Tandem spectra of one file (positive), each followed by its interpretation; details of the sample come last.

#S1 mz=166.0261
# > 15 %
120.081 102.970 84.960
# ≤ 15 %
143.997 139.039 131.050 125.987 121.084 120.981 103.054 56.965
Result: No confident match or formula. tR 0.5 min.

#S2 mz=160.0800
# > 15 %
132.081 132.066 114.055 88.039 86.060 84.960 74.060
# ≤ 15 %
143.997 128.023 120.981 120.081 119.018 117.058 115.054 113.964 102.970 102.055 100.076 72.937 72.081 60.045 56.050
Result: Fragments with one fitting formula: 100.076 C5H10NO+, 86.060 C4H8NO+, 74.060 C3H8NO+, 72.081 C4H10N+, 60.045 C2H6NO+, 56.050 C3H6N+. tR 0.5 min.

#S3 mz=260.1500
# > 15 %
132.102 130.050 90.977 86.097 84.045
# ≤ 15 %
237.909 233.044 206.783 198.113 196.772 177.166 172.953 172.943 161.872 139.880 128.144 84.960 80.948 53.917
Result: Fragments with one fitting formula: 132.102 C6H14NO2+, 130.050 C5H8NO3+, 128.144 C8H18N+, 86.097 C5H12N+, 84.045 C4H6NO+. Commonly read as 86.097 (leucine or isoleucine immonium), 84.045 (glutamate or glutamine fragment), though other structures fit. tR 1.4 min.

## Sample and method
Organism: Mus musculus
MS platform: Q Exactive
Material: blood plasma
Time: 10 weeks
Dataset: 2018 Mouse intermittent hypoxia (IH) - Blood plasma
